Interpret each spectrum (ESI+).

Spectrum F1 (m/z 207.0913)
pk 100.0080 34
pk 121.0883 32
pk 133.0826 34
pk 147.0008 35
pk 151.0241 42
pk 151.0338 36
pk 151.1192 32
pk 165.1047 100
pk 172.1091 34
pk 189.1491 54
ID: No formula scored well. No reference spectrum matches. It comes off at 0.1 min.

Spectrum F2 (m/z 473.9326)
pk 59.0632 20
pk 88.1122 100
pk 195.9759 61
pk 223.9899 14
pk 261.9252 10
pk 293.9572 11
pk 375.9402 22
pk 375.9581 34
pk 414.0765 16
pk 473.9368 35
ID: Losses from the precursor: H3PO4 to 375.9581. Small ions: 88.1122 C5H14N+. No formula scored well. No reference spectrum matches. It comes off at 0.5 min.

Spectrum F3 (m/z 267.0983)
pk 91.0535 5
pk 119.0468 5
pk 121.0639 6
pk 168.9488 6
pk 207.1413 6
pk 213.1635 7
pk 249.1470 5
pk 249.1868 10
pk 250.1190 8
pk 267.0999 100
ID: Small ions: 91.0535 C7H7+. No formula scored well. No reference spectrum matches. It comes off at 0.5 min.

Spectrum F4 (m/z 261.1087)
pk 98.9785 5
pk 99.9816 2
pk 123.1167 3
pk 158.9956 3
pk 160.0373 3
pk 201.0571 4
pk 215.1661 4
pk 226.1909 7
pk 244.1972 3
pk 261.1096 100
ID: Composition C13H18NaO4+; not identified further. This ion alone may not settle the call. It comes off at 0.5 min.

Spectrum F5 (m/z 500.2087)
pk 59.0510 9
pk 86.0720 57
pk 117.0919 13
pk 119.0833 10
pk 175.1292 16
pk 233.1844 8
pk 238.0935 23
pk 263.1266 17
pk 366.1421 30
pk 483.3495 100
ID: Small ions: 117.0919 C6H13O2+. No formula scored well. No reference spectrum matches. It comes off at 0.6 min.

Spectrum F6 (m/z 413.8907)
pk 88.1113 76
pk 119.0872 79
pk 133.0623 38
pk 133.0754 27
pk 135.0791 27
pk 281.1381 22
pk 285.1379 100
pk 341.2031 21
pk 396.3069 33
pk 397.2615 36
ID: Small ions: 133.0754 C8H9N2+, 88.1113 C5H14N+. No formula scored well. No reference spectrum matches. It comes off at 0.7 min.

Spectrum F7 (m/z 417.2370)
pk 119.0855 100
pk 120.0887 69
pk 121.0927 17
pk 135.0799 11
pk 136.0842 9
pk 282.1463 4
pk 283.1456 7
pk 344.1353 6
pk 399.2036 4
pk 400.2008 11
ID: Small ions: 119.0855 C9H11+. Tentative formulas, best first: C23H33N2O5+ (score 0.22, explains 75%). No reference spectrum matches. It comes off at 0.8 min.

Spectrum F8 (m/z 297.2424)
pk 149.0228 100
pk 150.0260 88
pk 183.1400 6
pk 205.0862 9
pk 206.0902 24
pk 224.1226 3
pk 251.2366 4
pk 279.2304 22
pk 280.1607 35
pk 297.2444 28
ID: Ion formula probably C18H33O3+. This spectrum alone may not be enough to confirm it. It comes off at 0.9 min.

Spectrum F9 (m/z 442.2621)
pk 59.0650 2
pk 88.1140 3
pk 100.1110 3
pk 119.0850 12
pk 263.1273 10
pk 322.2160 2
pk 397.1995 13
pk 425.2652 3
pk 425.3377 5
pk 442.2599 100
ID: Small ions: 119.0850 C9H11+, 100.1110 C6H14N+. No formula scored well. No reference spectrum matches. It comes off at 1.0 min.

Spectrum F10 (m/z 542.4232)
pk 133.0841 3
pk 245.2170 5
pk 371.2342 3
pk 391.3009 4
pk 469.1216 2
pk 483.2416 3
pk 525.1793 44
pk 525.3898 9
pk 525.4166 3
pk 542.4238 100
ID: Ion formula probably C27H60NO9+. A better scan would help confirm this. It comes off at 1.2 min.

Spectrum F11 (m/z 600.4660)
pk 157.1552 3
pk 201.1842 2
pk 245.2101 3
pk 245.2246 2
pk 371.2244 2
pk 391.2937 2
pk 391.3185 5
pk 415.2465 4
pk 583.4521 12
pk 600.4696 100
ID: Ion formula probably C30H66NO10+. It comes off at 1.2 min.

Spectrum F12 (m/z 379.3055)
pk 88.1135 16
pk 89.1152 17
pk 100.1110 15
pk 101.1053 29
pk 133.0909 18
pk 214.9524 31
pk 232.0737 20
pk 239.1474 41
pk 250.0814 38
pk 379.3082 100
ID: Small ions: 100.1110 C6H14N+. No formula scored well. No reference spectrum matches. It comes off at 1.2 min.

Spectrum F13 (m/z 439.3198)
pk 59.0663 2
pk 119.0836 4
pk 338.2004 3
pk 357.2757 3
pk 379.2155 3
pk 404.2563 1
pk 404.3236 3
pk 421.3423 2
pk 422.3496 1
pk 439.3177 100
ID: Ion formula probably C27H44NaO3+. This ion alone may not settle the call. It comes off at 1.2 min.

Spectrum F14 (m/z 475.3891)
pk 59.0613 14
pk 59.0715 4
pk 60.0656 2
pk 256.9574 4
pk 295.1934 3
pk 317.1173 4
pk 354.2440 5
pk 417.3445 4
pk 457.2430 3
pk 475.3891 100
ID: Small ions: 59.0613 C2H7N2+. No formula scored well. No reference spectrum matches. It comes off at 1.3 min.

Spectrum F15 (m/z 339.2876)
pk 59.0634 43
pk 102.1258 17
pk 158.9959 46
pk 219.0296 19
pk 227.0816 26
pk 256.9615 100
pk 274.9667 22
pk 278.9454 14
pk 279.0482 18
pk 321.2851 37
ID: No formula scored well. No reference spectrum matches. It comes off at 1.4 min.

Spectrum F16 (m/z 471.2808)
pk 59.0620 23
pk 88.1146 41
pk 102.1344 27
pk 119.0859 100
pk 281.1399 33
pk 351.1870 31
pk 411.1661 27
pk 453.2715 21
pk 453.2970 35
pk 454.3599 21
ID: Losses from the precursor: H2O to 453.2715. Small ions: 119.0859 C9H11+. No formula scored well. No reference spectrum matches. It comes off at 1.5 min.

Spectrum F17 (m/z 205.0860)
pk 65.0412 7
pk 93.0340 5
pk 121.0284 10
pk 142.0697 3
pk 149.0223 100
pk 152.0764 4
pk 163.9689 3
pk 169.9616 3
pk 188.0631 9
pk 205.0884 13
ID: Ion formula probably C12H13O3+. Possibly formed in the source. Confidence 0.77. It comes off at 1.5 min.
Assigned peaks: 149.0223 C8H5O3+ loss of C4H8; 121.0284 C7H5O2+ loss of C5H8O; 93.0340 C6H5O+

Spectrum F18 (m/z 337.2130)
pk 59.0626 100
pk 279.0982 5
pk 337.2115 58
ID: Composition C18H34KO3+; not identified further. This ion alone may not settle the call. It comes off at 1.5 min.

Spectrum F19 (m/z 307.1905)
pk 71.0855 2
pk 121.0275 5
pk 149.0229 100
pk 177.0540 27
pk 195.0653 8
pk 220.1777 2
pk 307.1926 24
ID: [M+H]+ of C18H26O4; a weak lead is 2-O-(3-methylbutyl) 1-O-pentyl benzene-1,2-dicarboxylate, CCCCCOC(=O)c1ccccc1C(=O)OCCC(C)C or something close to it. Likely class: Benzene and substituted derivatives. Confidence 0.51. It comes off at 1.7 min.
Assigned peaks: 307.1926 C18H27O4+ precursor; 195.0653 C10H11O4+; 177.0540 C10H9O3+; 149.0229 C8H5O3+; 121.0275 C7H5O2+

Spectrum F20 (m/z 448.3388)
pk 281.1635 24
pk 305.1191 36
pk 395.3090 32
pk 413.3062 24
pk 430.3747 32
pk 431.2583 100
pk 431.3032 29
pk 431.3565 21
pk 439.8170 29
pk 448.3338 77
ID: No formula scored well. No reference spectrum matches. It comes off at 1.8 min.

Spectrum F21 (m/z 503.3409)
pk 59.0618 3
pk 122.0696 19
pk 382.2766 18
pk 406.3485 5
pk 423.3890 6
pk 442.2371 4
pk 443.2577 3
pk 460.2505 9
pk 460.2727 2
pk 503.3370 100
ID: C28H47N4O2S+; most likely C28H47N4O2S as [M]+. No structure assigned. It comes off at 1.8 min.

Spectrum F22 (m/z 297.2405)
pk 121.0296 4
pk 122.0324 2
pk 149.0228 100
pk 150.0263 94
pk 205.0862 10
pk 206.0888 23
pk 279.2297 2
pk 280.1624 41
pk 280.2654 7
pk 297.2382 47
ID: Ion formula probably C16H34NaO3+. This ion alone may not settle the call. Much of the strong signal is not assigned to this ion. It comes off at 1.9 min.

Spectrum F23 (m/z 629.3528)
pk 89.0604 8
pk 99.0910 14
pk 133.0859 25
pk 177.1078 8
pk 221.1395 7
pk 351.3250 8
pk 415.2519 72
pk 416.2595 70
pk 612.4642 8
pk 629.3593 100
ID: Small ions: 99.0910 C5H11N2+, 89.0604 C4H9O2+. No formula scored well. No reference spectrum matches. It comes off at 2.2 min.

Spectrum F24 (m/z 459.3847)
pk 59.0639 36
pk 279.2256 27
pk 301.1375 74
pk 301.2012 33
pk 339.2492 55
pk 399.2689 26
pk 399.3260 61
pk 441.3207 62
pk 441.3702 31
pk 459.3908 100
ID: Ion formula probably C30H51O3+. A better scan would help confirm this. It comes off at 2.4 min.

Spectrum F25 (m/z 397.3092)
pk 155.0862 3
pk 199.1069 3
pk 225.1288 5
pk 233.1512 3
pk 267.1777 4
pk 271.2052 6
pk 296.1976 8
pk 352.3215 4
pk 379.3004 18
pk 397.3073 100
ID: Composition C27H41O2+; not identified further. It comes off at 2.4 min.

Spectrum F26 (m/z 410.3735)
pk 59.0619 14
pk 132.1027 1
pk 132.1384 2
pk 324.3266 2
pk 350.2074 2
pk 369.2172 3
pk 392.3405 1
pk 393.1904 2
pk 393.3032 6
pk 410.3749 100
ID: Small ions: 132.1384 C7H18NO+, 132.1027 C6H14NO2+. No formula scored well. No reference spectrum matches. It comes off at 2.4 min.

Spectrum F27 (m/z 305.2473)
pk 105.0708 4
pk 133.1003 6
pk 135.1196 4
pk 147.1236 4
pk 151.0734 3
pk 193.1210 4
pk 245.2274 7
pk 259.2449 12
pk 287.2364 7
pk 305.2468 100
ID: Composition C20H33O2+; not identified further. It comes off at 2.4 min.

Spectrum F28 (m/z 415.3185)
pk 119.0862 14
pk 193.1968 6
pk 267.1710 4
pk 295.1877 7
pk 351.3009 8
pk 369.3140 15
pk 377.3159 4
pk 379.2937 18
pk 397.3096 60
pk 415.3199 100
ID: C27H43O3+; most likely C27H42O3 as [M+H]+. No structure assigned. Likely class: Steroids and steroid derivatives. Confidence 0.78. It comes off at 2.4 min.
Assigned peaks: 415.3199 C27H43O3+ precursor; 397.3096 C27H41O2+ loss of H2O; 369.3140 C26H41O+ loss of CH2O2; 119.0862 C9H11+
Ranked candidates for C27H42O3 [M+H]+: CCC1(C)CCCC2(C)C1CCC1(C)C2CC(O)C2(C)C3=C(CCC12)C(C)OC3=O: 0.20; other: 0.80

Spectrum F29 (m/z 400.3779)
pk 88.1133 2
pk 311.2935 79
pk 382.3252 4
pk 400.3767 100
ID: C24H50NO3+; most likely C24H50NO3 as [M]+. No structure assigned. Confidence 0.82. It comes off at 2.6 min.
Assigned peaks: 400.3767 C24H50NO3+ precursor; 311.2935 C20H39O2+ loss of C4H11NO
Ranked candidates for C24H50NO3 [M]+: 2-hydroxyethyl-dimethyl-(2-octadecanoyloxyethyl)azanium, CCCCCCCCCCCCCCCCCC(=O)OCC[N+](C)(C)CCO: 0.49; other: 0.51

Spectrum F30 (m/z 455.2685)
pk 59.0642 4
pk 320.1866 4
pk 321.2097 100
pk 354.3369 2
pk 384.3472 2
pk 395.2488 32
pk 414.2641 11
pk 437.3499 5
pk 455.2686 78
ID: Losses from the precursor: C2H4O2 to 395.2488. Tentative formulas, best first: C30H35N2O2+ (score 0.37, explains 67%). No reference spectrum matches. It comes off at 2.9 min.

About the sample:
Source: Homo sapiens
This injection: material: cells; genotype: scrambled control; treatment: BSA-oleic acid; time: 24 hours; strain: HuH-7_Lok; medium: delipidated serum DMEM; method: positive mode QTOF; dose: 200 uM
Data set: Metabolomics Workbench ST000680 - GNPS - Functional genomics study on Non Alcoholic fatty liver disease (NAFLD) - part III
